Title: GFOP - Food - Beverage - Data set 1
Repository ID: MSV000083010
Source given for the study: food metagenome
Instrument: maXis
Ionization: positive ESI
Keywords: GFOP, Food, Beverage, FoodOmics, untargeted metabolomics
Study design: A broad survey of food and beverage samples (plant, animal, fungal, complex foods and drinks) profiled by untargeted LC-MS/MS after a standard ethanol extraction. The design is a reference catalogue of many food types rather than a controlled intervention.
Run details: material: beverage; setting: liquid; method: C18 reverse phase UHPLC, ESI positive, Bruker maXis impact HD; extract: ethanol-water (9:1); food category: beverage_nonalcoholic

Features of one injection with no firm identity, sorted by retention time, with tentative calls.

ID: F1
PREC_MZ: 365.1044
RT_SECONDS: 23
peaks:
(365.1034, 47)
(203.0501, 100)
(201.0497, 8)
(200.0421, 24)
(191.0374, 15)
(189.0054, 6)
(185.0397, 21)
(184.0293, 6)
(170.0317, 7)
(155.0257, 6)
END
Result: Tentative composition C12H22NaO11+. Much of the strong signal is not assigned to this ion.

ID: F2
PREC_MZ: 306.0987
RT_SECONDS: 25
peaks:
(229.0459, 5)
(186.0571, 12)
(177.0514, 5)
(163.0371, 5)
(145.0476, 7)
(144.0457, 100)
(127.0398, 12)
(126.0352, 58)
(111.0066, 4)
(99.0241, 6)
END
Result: Tentative composition C12H20NO6S+. A better scan would help confirm this.

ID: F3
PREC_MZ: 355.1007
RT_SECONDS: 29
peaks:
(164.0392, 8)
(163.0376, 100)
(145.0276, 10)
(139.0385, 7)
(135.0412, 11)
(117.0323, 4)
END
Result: Tentative composition C16H19O9+. Another ion of the same compound would help confirm this.

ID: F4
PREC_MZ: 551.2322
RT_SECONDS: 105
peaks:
(288.1127, 11)
(287.1085, 100) (C11H20NaO7+)
(185.0410, 17) (C6H10NaO5+)
END
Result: Tentative composition C22H40NaO14+.

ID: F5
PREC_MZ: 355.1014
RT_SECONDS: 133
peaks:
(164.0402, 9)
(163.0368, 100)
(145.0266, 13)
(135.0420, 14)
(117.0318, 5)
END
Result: Tentative composition C16H19O9+. Another ion of the same compound would help confirm this. Much of the strong signal is not assigned to this ion.

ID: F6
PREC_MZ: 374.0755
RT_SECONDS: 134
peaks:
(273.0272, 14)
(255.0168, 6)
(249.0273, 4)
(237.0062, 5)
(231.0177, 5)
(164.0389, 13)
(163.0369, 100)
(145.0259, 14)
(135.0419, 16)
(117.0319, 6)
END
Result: Ranked ion formulas (unconfirmed): C13H17N3O8P+ (90% of fragment height). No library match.

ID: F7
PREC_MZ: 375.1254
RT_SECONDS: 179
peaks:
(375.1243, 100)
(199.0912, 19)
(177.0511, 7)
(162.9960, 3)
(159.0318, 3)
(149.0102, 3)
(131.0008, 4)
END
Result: Tentative composition C14H24NaO10+. A better scan would help confirm this.

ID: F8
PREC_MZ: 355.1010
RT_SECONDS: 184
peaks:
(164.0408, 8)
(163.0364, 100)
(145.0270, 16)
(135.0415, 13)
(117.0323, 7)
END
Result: Tentative composition C16H19O9+. A better scan would help confirm this. Much of the strong signal is not assigned to this ion.

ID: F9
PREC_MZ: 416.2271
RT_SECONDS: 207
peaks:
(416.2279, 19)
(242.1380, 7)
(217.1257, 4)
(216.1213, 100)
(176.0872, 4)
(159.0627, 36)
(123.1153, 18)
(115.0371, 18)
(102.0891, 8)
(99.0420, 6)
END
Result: Ion formula C20H34NO8+; adduct and structure open. A better scan would help confirm this.

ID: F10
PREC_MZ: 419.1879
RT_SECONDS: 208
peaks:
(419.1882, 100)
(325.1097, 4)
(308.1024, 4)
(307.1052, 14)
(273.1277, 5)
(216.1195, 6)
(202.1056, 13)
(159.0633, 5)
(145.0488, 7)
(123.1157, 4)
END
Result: Tentative composition C17H32NaO10+. Another ion of the same compound would help confirm this.

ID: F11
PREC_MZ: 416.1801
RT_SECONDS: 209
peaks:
(325.1110, 16)
(307.1025, 54) (C13H18NNaO6+•)
(237.0258, 18)
(216.1203, 18) (C8H19NNaO4+)
(202.1048, 100) (C7H17NNaO4+)
(147.0626, 18)
(145.0448, 17)
(129.0534, 22)
(123.1123, 17)
(85.0275, 33) (C4H5O2+)
END
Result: Ion C19H27N3NaO6+, likely [M+Na]+ of C19H27N3O6; structure open. Another ion of the same compound would help confirm this.

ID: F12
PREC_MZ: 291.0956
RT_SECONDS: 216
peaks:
(227.0802, 17) (C13H11N2O2+)
(188.0678, 26)
(185.0687, 51) (C8H11NO4+•)
(170.0578, 33) (C8H10O4+•)
(159.0893, 100)
(146.0585, 19)
(142.0631, 15)
(132.0787, 33)
(130.0631, 54)
(118.0636, 11)
END
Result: Ion formula C14H15N2O5+; adduct and structure open. Likely class: Carboxylic acids and derivatives.

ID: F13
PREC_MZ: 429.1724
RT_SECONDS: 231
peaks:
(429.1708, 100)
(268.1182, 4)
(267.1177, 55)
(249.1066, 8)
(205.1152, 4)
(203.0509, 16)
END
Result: Ion formula C18H30NaO10+; adduct and structure open. A better scan would help confirm this.

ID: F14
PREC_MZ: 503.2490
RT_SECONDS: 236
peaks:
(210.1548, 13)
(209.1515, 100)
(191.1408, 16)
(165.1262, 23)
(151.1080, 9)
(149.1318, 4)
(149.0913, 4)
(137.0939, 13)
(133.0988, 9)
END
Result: Ion formula C24H39O11+; adduct and structure open. A better scan would help confirm this. Much of the strong signal is not assigned to this ion.

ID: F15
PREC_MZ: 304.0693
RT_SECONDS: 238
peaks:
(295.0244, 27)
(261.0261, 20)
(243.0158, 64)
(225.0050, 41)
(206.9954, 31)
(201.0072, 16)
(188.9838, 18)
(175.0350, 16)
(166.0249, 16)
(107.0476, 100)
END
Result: Reads as calcium adduct ion (CaC10H18NO7+).

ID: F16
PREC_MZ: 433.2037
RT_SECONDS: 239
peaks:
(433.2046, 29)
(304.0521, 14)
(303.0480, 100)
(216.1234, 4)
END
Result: Tentative composition C18H34NaO10+. Another ion of the same compound would help confirm this. Much of the strong signal is not assigned to this ion.

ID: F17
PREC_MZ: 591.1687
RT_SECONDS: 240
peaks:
(591.1692, 100) (C26H32NaO14+ precursor)
(317.0814, 29) (C20H13O4+)
(297.0701, 5)
END
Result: Ion C26H32NaO14+, likely [M+Na]+ of C26H32O14; structure open. A better scan would help confirm this.

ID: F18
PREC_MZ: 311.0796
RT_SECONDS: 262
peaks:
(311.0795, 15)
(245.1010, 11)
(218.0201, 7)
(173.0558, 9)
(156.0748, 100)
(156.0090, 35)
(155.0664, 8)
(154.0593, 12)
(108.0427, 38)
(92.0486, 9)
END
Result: Tentative composition C12H15N4O4S+. A better scan would help confirm this. Much of the strong signal is not assigned to this ion.

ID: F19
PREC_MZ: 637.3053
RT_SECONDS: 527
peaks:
(637.3053, 31) (C33H51O8P2+ precursor)
(582.2468, 27)
(581.2430, 100) (C29H43O8P2+)
(526.1829, 9)
(525.1796, 31) (C25H35O8P2+)
(469.1185, 8) (C21H27O8P2+)
(394.0913, 6)
(393.0847, 41) (C15H23O8P2+)
(337.0223, 30)
(147.1138, 9)
END
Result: Tentative composition C33H51O8P2+.
Chance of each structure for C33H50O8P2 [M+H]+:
- CC(C)(C)c1ccc(OP2(=O)OCC3(CO2)COP(=O)(Oc2ccc(C(C)(C)C)cc2C(C)(C)C)OC3)c(C(C)(C)C)c1 47%
- other 53%

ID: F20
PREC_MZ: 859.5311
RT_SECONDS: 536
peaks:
(601.5053, 7)
(600.5082, 45)
(599.5033, 100) (C39H67O4+)
(337.2717, 11) (C21H37O3+)
(263.2349, 7)
END
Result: Tentatively the lipid PI 36:4 (C45H79O13P, [M+H]+).

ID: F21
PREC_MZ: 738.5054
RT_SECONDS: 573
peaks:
(738.5069, 73) (C39H74NNaO8P+ precursor)
(695.4620, 50) (C37H69NaO8P+)
(601.5197, 100)
(599.5012, 26) (C37H68NaO4+)
(598.4885, 27)
(597.4864, 72)
(576.5070, 28)
(575.5037, 59)
(164.0064, 85)
(120.9649, 50)
END
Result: Tentative composition C39H74NNaO8P+. Likely class: Glycerophospholipids.

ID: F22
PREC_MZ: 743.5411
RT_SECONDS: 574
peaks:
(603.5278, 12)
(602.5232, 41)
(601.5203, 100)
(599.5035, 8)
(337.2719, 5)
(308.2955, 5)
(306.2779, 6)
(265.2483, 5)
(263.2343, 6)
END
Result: Likely the lipid PE 36:3 (C41H76NO8P, [M+H]+). The selected precursor is its M+1 isotope peak.

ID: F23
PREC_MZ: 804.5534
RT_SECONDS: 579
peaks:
(804.5541, 100) (C44H80NNaO8P+ precursor)
(746.4818, 36) (C41H72NaO8P+•)
(745.4785, 67) (C41H71NaO8P+)
(623.4921, 9)
(622.4905, 32)
(621.4870, 79)
(600.5100, 14)
(599.5046, 24)
(184.0714, 49)
(146.9793, 79)
END
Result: Tentatively the lipid PC 36:4 (C44H80NO8P, [M+Na]+).

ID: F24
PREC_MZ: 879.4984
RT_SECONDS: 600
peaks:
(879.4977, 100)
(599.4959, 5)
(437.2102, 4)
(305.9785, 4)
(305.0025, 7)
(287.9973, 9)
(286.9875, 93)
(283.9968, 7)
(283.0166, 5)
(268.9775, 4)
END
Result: Tentative composition C45H77NaO13P+. A better scan would help confirm this.

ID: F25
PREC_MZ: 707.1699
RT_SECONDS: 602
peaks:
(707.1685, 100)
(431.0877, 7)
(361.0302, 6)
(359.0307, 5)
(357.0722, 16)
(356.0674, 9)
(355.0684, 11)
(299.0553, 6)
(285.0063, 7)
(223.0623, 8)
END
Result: Reads as siloxane background ion. A better scan would help confirm this.

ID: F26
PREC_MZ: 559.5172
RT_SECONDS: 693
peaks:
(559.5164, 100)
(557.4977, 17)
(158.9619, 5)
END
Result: Tentative composition C34H68N2NaO2+. Another ion of the same compound would help confirm this.

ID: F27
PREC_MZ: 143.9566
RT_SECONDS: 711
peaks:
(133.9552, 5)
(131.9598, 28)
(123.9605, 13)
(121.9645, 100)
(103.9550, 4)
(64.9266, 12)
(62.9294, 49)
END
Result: Reads as inorganic or metal-containing ion.

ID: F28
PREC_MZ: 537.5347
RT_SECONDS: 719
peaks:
(299.3035, 19)
(283.2809, 21)
(282.2775, 100) (C18H36NO+)
(281.2940, 14) (C18H37N2+)
END
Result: [M+H]+ of C34H68N2O2; a weak lead is N-[2-(hexadecanoylamino)ethyl]hexadecanamide, CCCCCCCCCCCCCCCC(=O)NCCNC(=O)CCCCCCCCCCCCCCC or something close to it. Likely class: Fatty Acyls.
Chance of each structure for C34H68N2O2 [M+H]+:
- N-[2-(hexadecanoylamino)ethyl]hexadecanamide, CCCCCCCCCCCCCCCC(=O)NCCNC(=O)CCCCCCCCCCCCCCC 68%
- other 32%

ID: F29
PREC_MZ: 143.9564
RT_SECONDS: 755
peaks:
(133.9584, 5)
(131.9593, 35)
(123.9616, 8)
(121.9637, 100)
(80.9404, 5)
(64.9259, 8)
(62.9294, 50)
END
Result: Reads as inorganic or metal-containing ion.

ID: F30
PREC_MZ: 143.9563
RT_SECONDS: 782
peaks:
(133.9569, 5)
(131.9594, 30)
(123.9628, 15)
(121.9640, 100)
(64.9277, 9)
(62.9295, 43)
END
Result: Reads as inorganic or metal-containing ion.

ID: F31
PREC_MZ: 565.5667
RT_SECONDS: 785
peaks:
(565.5671, 13) (C36H73N2O2+ precursor)
(328.3417, 9)
(327.3342, 26)
(311.3111, 25)
(310.3084, 85) (C20H40NO+)
(309.3259, 15) (C20H41N2+)
(299.3043, 28) (C18H39N2O+)
(283.2813, 13)
(282.2775, 100) (C18H36NO+)
(281.2923, 13)
END
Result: [M+H]+ of C36H72N2O2; a weak lead is N-[2-(hexadecanoylamino)ethyl]octadecanamide, CCCCCCCCCCCCCCCCCC(=O)NCCNC(=O)CCCCCCCCCCCCCCC or something close to it. Likely class: Fatty Acyls.
Chance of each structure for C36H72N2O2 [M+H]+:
- N-[2-(hexadecanoylamino)ethyl]octadecanamide, CCCCCCCCCCCCCCCCCC(=O)NCCNC(=O)CCCCCCCCCCCCCCC 64%
- other 36%

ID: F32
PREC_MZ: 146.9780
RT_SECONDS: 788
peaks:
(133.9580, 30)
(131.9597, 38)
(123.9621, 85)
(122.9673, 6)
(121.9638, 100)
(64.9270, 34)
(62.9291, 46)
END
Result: Reads as inorganic or metal-containing ion.

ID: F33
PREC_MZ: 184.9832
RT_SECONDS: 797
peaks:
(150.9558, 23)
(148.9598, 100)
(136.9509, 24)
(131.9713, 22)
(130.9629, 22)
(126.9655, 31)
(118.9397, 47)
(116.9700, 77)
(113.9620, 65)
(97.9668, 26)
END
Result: Reads as inorganic or metal-containing ion.

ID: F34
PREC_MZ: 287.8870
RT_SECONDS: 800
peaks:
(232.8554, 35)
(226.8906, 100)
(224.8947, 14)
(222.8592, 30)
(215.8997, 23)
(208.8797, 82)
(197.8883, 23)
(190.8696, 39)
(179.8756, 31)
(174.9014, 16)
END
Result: Reads as inorganic or metal-containing ion.

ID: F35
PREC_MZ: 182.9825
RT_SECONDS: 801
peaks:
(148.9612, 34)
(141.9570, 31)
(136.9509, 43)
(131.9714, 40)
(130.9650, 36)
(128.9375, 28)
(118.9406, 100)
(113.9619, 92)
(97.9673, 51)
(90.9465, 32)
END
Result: Reads as inorganic or metal-containing ion.
